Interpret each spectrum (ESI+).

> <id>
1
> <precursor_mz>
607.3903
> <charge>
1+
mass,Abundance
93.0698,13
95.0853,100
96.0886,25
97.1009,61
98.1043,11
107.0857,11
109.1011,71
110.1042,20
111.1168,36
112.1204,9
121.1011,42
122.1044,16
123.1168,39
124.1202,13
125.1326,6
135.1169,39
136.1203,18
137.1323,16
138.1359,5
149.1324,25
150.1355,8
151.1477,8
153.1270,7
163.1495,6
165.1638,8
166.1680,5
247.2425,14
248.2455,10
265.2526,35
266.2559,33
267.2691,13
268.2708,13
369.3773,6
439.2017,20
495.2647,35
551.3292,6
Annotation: C38H56O4P+; most likely C38H55O4P as [M+H]+. No structure assigned. This scan alone may not settle the call. Observed at 54.1 min.
Ranked candidates for C38H55O4P [M+H]+: 0.11 CC(C)(C)c1ccc(OP(=O)(Oc2ccc(C(C)(C)C)cc2C(C)(C)C)Oc2ccc(C(C)(C)C)cc2C(C)(C)C)cc1 (in silico); 0.03 (2-tert-butylphenyl) bis(2,4-ditert-butylphenyl) phosphate, CC(C)(C)c1ccc(OP(=O)(Oc2ccccc2C(C)(C)C)Oc2ccc(C(C)(C)C)cc2C(C)(C)C)c(C(C)(C)C)c1; 0.86 none of these
Peak assignments: m/z 551.3292 C34H48O4P+ (loss of C4H8); m/z 495.2647 C30H40O4P+ (loss of C8H16); m/z 439.2017 C26H32O4P+ (loss of C12H24); m/z 267.2691 C18H35O+; m/z 265.2526 C18H33O+; m/z 247.2425 C18H31+; m/z 165.1638 C12H21+; m/z 153.1270 C10H17O+; m/z 151.1477 C11H19+; m/z 149.1324 C11H17+; m/z 137.1323 C10H17+; m/z 135.1169 C10H15+; m/z 125.1326 C9H17+; m/z 123.1168 C9H15+; m/z 121.1011 C9H13+; m/z 111.1168 C8H15+; m/z 109.1011 C8H13+; m/z 107.0857 C8H11+; m/z 97.1009 C7H13+; m/z 95.0853 C7H11+; m/z 93.0698 C7H9+

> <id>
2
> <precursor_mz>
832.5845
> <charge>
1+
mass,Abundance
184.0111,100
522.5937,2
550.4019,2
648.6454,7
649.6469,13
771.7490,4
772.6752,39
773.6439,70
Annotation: Best ion formula, uncertain: C48H83NO8P+. This scan alone may not settle the call. Some main peaks are unassigned, so the spectrum may be mixed. Observed at 54.4 min.

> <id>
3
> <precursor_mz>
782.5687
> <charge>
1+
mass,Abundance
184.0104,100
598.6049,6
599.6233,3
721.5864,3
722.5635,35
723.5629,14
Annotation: Best ion formula, uncertain: C44H81NO8P+. This scan alone may not settle the call. Observed at 54.6 min.

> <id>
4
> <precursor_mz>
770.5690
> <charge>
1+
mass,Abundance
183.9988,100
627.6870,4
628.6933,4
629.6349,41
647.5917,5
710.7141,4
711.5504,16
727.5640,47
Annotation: Composition C43H81NO8P+; not identified further. This scan alone may not settle the call. Observed at 54.8 min.

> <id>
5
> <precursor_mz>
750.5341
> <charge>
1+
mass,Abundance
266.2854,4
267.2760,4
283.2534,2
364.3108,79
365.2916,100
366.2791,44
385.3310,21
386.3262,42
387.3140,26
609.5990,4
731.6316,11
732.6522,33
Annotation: Tentative formulas, best first: C39H76NO12+, score 0.21. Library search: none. Observed at 54.9 min.

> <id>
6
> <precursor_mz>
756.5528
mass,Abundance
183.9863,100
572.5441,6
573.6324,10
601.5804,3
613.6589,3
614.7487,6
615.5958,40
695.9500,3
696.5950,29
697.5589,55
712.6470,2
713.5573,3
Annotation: Best ion formula, uncertain: C42H79NO8P+. This scan alone may not settle the call. Observed at 55.0 min.

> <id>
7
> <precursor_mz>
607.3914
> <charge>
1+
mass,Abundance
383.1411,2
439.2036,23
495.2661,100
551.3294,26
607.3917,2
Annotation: C38H56O4P+; most likely C38H55O4P as [M+H]+. No structure assigned. Class: Organic phosphoric acids and derivatives. Observed at 55.1 min.
Ranked candidates for C38H55O4P [M+H]+: 0.16 CC(C)(C)c1ccc(OP(=O)(Oc2ccc(C(C)(C)C)cc2C(C)(C)C)Oc2ccc(C(C)(C)C)cc2C(C)(C)C)cc1 (in silico); 0.04 (2-tert-butylphenyl) bis(2,4-ditert-butylphenyl) phosphate, CC(C)(C)c1ccc(OP(=O)(Oc2ccccc2C(C)(C)C)Oc2ccc(C(C)(C)C)cc2C(C)(C)C)c(C(C)(C)C)c1; 0.80 none of these
Peak assignments: m/z 607.3917 C38H56O4P+ precursor; m/z 551.3294 C34H48O4P+ (loss of C4H8); m/z 495.2661 C30H40O4P+ (loss of C8H16); m/z 439.2036 C26H32O4P+ (loss of C12H24)

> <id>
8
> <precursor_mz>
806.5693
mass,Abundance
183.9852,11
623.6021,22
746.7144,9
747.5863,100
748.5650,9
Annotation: Best ion formula, uncertain: C46H81NO8P+. Some main peaks are unassigned, so the spectrum may be mixed. Observed at 55.1 min.

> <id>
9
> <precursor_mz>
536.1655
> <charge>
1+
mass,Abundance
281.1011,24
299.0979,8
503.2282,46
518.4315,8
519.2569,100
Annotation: Reads as siloxane background ion. This scan alone may not settle the call. Observed at 55.2 min.

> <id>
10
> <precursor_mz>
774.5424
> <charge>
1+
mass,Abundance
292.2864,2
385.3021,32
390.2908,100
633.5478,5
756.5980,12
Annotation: Composition C45H77NO7P+; not identified further. Class: Glycerophospholipids. This scan alone may not settle the call. Observed at 55.2 min.

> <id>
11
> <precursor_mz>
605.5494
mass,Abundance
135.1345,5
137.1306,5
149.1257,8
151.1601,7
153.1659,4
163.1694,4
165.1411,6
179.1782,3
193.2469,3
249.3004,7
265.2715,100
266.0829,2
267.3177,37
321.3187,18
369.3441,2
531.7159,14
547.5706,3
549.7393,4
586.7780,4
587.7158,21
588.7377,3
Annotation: Composition C39H73O4+; not identified further. This scan alone may not settle the call. Some main peaks are unassigned, so the spectrum may be mixed. Observed at 55.2 min.

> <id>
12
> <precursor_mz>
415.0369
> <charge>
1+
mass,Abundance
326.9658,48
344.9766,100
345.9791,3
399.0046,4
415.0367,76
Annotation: Reads as inorganic or metal-containing ion. Observed at 55.3 min.

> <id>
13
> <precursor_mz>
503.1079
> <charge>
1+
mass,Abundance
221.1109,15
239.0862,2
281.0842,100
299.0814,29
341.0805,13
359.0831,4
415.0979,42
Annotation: Reads as siloxane background ion. This scan alone may not settle the call. Observed at 55.3 min.

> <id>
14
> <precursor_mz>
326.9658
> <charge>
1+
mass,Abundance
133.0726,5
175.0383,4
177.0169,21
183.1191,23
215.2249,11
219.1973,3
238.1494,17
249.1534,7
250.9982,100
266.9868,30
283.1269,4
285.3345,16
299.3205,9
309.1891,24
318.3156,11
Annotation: Reads as inorganic or metal-containing ion. This scan alone may not settle the call. Observed at 55.3 min.

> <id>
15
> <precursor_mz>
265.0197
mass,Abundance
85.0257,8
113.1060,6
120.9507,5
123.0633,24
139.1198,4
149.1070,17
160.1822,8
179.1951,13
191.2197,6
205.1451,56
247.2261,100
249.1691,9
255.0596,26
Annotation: Reads as inorganic or metal-containing ion. This scan alone may not settle the call. Observed at 55.3 min.

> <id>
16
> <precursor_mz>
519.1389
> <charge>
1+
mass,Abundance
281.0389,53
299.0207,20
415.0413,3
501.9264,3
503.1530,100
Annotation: Reads as siloxane background ion. This scan alone may not settle the call. Observed at 55.3 min.

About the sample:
Sample origin: Homo sapiens
Instrument: LTQ Orbitrap Velos
Time: 36 h
Material: primary lung fibroblasts
Treatment: icMERS-CoV infection
Method: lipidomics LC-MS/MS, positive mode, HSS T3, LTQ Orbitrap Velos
Dataset: Primary human fibroblasts lipidome response to an icMERS coronavirus
Repository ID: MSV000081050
